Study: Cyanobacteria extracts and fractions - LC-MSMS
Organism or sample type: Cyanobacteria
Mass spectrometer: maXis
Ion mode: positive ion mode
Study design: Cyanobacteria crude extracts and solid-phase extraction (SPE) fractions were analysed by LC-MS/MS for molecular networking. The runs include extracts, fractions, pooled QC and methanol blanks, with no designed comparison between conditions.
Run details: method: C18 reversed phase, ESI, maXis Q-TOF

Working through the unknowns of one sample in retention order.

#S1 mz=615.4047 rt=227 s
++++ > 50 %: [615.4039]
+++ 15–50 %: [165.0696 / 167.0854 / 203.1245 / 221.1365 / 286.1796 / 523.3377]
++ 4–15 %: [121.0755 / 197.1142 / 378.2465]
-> Candidate ion formulas, none certain: C32H59N2O7S+ (score 0.09, explains 94%). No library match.

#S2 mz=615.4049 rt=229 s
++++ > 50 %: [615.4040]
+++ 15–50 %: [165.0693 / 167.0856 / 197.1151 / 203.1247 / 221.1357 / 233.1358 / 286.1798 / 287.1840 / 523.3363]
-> Candidate ion formulas, none certain: C32H59N2O7S+ (score 0.08, explains 95%). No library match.

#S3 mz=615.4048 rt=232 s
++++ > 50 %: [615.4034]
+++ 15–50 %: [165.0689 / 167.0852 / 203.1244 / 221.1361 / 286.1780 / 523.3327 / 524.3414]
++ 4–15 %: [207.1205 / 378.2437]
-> Precursor loses C3H9NO2 to 524.3414. Candidate ion formulas, none certain: C32H59N2O7S+ (score 0.49, explains 94%). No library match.

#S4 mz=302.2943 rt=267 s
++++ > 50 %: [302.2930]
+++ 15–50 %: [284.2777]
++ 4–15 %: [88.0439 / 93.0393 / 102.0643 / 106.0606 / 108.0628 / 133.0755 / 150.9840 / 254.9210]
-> Small ions: 102.0643 C3H8N3O+. No confident formula. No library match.

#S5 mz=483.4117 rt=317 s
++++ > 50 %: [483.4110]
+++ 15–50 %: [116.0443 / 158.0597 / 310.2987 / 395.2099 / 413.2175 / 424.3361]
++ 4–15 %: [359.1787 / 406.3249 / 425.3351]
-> Precursor loses C3H9N to 424.3361. No confident formula. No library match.

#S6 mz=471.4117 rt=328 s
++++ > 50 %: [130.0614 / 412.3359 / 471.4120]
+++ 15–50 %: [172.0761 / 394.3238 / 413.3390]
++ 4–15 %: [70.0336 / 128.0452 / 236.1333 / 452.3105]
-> Precursor loses C3H9N to 412.3359. No confident formula. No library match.

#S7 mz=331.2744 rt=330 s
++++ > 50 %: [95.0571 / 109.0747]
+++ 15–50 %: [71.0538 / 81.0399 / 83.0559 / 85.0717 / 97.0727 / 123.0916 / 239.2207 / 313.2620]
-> Precursor loses H2O to 313.2620. No confident formula. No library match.

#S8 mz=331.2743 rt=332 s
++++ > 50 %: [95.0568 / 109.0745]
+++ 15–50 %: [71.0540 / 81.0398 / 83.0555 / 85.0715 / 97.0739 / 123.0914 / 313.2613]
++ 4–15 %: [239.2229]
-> Precursor loses H2O to 313.2613. No confident formula. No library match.

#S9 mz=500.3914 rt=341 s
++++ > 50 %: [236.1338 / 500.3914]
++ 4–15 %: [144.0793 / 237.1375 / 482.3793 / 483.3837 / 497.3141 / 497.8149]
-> Precursor loses H2O to 482.3793. Candidate ion formulas, none certain: C28H55NO4P+ (score 0.88, explains 70%). Top candidate: [M+H]+ of C28H54NO4P. If C28H55NO4P+: fragment formulas: 482.3793 C28H53NO3P+, 144.0793 C10H10N+. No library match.

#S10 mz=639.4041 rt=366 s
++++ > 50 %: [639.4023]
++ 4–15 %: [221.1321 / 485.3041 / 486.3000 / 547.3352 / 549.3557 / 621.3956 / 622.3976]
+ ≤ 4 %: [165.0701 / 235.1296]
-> Precursor loses H2O to 621.3956. Candidate ion formulas, none certain: C37H55N2O7+ (score 0.25, explains 96%). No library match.

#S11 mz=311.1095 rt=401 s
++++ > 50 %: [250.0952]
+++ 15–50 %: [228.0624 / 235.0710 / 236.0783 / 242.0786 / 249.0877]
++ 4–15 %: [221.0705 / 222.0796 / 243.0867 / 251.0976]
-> Likely metal adduct ion.

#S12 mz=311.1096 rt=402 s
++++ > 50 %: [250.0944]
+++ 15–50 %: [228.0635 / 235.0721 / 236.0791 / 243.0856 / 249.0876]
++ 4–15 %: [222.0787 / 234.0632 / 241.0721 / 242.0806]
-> Likely metal adduct ion.

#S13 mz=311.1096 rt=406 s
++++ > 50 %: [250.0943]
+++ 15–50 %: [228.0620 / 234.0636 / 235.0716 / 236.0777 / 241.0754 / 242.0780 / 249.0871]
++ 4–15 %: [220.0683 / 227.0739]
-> Likely metal adduct ion.

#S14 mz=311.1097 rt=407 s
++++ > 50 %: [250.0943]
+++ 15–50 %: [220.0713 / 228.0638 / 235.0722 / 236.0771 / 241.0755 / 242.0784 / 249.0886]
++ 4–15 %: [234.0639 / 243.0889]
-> Likely metal adduct ion.

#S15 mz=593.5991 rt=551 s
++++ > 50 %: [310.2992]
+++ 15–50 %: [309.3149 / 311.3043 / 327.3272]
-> Candidate ion formulas, none certain: C38H77N2O2+ (score 0.62, explains 59%). Top candidate: [M+H]+ of C38H76N2O2. If C38H77N2O2+: fragment formulas: 327.3272 C21H43O2+, 309.3149 C21H41O+. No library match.

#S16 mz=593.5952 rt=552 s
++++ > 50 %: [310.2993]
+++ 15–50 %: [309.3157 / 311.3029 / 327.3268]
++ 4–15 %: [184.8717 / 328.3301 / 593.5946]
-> Candidate ion formulas, none certain: C38H77N2O2+ (score 0.27, explains 68%). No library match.

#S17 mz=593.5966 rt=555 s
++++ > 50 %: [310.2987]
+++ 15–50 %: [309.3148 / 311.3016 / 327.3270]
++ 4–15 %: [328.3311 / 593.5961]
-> Candidate ion formulas, none certain: C38H77N2O2+ (score 0.34, explains 53%). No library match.

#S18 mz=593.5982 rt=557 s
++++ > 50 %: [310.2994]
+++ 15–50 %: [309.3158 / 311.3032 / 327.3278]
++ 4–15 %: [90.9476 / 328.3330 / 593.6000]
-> Candidate ion formulas, none certain: C38H77N2O2+ (score 0.56, explains 66%). Top candidate: [M+H]+ of C38H76N2O2. If C38H77N2O2+: fragments: 327.3278 C21H43O2+, 309.3158 C21H41O+. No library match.

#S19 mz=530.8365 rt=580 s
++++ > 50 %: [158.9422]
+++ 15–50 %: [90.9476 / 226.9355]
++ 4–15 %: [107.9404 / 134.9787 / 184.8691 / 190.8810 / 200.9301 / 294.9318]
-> Likely inorganic or metal-containing ion.

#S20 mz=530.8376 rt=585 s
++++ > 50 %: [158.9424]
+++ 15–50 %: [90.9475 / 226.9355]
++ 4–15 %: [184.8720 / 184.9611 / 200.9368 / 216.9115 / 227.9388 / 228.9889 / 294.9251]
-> Likely inorganic or metal-containing ion.

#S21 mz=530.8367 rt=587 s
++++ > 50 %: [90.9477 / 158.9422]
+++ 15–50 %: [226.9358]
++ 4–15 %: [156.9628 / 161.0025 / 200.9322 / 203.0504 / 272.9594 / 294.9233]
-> Likely inorganic or metal-containing ion.

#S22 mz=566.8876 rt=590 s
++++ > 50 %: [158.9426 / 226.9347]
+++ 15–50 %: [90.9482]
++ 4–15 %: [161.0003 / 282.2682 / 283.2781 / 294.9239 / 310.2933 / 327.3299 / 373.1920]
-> Likely inorganic or metal-containing ion.

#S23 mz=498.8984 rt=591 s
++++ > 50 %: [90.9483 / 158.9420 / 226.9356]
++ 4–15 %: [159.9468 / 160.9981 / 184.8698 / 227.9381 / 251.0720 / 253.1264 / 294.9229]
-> Likely inorganic or metal-containing ion.

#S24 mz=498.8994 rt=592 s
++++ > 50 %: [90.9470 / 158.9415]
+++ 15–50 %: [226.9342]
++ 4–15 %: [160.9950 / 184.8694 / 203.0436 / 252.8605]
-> Likely inorganic or metal-containing ion.

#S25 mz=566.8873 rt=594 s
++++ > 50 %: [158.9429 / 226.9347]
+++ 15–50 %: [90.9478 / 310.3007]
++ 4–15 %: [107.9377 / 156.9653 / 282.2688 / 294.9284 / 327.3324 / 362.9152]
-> Likely inorganic or metal-containing ion.

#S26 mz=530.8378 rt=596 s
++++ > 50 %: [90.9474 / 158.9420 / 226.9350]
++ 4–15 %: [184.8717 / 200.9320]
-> Likely inorganic or metal-containing ion.

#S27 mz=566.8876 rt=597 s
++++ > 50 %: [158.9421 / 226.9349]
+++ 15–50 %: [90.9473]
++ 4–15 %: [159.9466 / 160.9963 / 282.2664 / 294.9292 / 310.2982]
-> Likely inorganic or metal-containing ion.

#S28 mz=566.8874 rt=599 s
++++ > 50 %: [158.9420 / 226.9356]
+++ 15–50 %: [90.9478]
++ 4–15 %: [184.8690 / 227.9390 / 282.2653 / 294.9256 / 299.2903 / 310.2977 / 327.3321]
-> Likely inorganic or metal-containing ion.

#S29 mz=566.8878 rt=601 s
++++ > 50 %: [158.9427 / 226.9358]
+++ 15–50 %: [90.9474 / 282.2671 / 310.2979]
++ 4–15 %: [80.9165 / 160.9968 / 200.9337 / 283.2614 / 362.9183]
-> Likely inorganic or metal-containing ion.

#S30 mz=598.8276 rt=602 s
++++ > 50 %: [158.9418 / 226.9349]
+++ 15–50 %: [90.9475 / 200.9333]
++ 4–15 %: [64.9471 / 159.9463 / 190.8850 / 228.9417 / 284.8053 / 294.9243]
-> Likely inorganic or metal-containing ion.
